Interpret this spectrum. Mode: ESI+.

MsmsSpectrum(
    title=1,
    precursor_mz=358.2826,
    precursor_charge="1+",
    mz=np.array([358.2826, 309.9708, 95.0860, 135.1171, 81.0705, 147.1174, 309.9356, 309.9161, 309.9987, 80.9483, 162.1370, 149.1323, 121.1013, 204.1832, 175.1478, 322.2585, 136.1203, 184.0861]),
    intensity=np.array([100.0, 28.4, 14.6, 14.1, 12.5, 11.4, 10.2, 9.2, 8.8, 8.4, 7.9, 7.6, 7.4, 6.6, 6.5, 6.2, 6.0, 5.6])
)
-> By mass alone: 149.1323 C11H17+, 147.1174 C11H15+, 135.1171 C10H15+, 121.1013 C9H13+, 95.0860 C7H11+, 81.0705 C6H9+. No formula scored well. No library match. Retention time: 42 s.

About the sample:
Instrument: Q Exactive
Study design: Mouse fecal samples from ApoE knockout mice were analysed by LC-MS/MS to validate novel bile acid conjugates annotated by the COSMIC workflow. Runs include synthetic bile acid standards, fecal samples and samples spiked with standards.
Run type: blank
Title: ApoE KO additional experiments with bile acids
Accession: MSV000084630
